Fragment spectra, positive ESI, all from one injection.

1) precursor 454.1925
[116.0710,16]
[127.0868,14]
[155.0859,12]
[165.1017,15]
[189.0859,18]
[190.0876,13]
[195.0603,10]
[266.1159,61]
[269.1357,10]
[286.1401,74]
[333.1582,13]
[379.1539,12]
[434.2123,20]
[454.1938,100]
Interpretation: Fragments with one fitting formula: 155.0859 C12H11+, 127.0868 C6H11N2O+, 116.0710 C5H10NO2+. It comes off at 124 s.

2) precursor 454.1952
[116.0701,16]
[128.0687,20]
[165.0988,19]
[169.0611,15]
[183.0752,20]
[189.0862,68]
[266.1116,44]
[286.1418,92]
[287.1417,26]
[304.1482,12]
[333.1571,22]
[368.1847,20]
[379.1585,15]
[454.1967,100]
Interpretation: Fragments with one fitting formula: 116.0701 C5H10NO2+. It comes off at 125 s.

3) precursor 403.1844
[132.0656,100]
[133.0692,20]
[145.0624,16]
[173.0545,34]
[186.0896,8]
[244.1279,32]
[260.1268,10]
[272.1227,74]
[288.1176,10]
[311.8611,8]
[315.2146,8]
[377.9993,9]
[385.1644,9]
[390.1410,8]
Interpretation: Fragments with one fitting formula: 173.0545 C6H9N2O4+, 132.0656 C5H10NO3+. It comes off at 125 s.

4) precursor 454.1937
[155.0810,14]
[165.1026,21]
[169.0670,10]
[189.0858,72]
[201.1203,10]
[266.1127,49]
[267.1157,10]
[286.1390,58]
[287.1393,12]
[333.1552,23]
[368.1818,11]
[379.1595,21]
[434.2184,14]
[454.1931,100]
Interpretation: Best ion formula, uncertain: C19H28N5O8+. This ion alone may not settle the call. It comes off at 126 s.
Annotated peaks: m/z 155.0810 C7H11N2O2+; m/z 165.1026 C9H13N2O+; m/z 189.0858 C7H13N2O4+; m/z 266.1127 C12H16N3O4+; m/z 286.1390 C12H20N3O5+; m/z 287.1393 C16H19N2O3+; m/z 368.1818 C17H26N3O6+ (C2H2N2O2 lost); m/z 379.1595 C17H23N4O6+ (C2H5NO2 lost); m/z 454.1931 C19H28N5O8+ precursor

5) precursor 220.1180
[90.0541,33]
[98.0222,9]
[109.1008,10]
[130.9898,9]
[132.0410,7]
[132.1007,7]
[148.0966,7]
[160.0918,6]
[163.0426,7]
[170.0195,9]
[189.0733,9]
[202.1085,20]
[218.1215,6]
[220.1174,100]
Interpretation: [M+H]+ of C9H17NO5; a weak lead is pantothenic acid, CC(C)(CO)C(O)C(=O)NCCC(=O)O or something close to it. It comes off at 126 s.

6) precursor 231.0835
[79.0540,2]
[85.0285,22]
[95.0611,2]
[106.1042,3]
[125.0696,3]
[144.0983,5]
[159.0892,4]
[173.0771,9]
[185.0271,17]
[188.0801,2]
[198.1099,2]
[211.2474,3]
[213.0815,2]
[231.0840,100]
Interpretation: Fragments with one fitting formula: 79.0540 C6H7+. It comes off at 128 s.

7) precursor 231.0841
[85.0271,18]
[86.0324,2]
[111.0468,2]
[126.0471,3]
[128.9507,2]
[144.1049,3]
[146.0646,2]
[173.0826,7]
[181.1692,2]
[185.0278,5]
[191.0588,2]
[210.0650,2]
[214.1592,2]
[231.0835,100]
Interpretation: Mass differences fit C6H10O4 to 85.0271. It comes off at 129 s.

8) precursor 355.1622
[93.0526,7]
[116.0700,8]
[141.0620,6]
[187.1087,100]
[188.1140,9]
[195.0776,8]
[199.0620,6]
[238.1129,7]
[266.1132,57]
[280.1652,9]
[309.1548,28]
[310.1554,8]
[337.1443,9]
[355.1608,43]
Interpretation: Best ion formula, uncertain: C18H24N2NaO4+. It comes off at 129 s.
Annotated peaks: m/z 116.0700 C5H10NO2+; m/z 187.1087 C11H16NaO+; m/z 195.0776 C12H12NaO+; m/z 280.1652 C17H23NNaO+ (CHNO3 lost); m/z 355.1608 C18H24N2NaO4+ precursor

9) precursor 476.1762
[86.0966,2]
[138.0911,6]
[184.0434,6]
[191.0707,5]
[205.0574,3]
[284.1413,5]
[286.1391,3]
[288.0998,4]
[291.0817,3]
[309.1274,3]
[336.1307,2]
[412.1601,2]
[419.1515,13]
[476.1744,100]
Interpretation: Mass differences fit CH2O2 + H2O to 412.1601. Fragments with one fitting formula: 138.0911 C8H12NO+, 86.0966 C5H12N+. It comes off at 129 s.

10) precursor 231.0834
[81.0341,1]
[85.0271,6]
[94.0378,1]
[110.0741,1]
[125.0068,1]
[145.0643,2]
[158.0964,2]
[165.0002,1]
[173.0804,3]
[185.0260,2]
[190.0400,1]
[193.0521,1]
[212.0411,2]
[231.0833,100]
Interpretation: Best ion formula, uncertain: C8H16NaO6+. This ion alone may not settle the call. It comes off at 129 s.

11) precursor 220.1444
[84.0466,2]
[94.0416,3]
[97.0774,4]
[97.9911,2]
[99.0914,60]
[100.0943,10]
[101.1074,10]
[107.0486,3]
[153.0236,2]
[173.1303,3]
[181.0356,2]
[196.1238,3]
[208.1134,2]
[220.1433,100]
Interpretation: Tentative formulas, best first: C12H18N3O+ 0.20. Fragments with one fitting formula: 101.1074 C5H13N2+, 99.0914 C5H11N2+. It comes off at 131 s.

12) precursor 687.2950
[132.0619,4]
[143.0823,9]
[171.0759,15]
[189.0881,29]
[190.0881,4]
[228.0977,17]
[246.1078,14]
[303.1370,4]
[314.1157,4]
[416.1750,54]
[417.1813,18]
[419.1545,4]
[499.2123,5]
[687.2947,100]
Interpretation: Best ion formula, uncertain: C27H43N8O13+. It comes off at 131 s.
Annotated peaks: m/z 171.0759 C7H11N2O3+; m/z 189.0881 C8H9N6+; m/z 246.1078 C9H16N3O5+; m/z 687.2947 C27H43N8O13+ precursor

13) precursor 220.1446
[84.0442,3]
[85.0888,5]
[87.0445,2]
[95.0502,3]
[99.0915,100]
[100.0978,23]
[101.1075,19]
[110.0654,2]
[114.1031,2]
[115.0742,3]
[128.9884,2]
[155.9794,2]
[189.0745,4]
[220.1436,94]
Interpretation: Best ion formula, uncertain: C12H18N3O+. It comes off at 132 s.
Annotated peaks: m/z 99.0915 C5H11N2+; m/z 101.1075 C5H13N2+; m/z 220.1436 C12H18N3O+ precursor

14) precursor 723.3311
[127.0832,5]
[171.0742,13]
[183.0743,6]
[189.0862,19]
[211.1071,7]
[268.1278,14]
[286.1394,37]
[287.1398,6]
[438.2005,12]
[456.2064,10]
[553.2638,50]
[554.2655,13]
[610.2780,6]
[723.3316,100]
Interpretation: Best ion formula, uncertain: C31H47N8O12+. It comes off at 132 s.
Structure candidates for C31H46N8O12 [M+H]+, most likely first: O=C(O)CNC(=O)C1CC(O)CN1C(=O)C1CCCN1C(=O)CNC(=O)C1CC(O)CN1C(=O)C1CCCN1C(=O)CNC(=O)C1CC(O)CN1 (in silico) 0.11; not listed 0.89
Annotated peaks: m/z 189.0862 C7H13N2O4+; m/z 211.1071 C10H15N2O3+; m/z 268.1278 C12H18N3O4+; m/z 438.2005 C24H28N3O5+; m/z 723.3316 C31H47N8O12+ precursor

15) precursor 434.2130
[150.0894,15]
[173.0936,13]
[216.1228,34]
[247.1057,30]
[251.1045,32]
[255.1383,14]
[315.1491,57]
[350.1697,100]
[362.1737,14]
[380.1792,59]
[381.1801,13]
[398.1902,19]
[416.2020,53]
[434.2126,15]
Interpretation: Likely formula C18H31N3O9 ([M+H]+, ion C18H32N3O9+). It comes off at 132 s.
Structure candidates for C18H31N3O9 [M+H]+, most likely first: CC(C)C(NCC(=O)C(O)C(O)C(O)CO)C(=O)NCC(=O)N1CCCC1C(=O)O (in silico) 0.15; not listed 0.85
Annotated peaks: m/z 173.0936 C10H11N3+•; m/z 216.1228 C10H18NO4+; m/z 255.1383 C17H19O2+; m/z 350.1697 C17H24N3O5+ (CH8O4 lost); m/z 380.1792 C18H26N3O6+ (3 H2O lost); m/z 398.1902 C18H28N3O7+ (2 H2O lost); m/z 416.2020 C18H30N3O8+ (H2O lost); m/z 434.2126 C18H32N3O9+ precursor

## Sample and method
Source: Homo sapiens
Acquired on: maXis
Study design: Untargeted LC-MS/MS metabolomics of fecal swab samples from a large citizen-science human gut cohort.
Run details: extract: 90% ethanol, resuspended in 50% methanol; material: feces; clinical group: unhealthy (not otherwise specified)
Data set: AmericanGut3K dataset
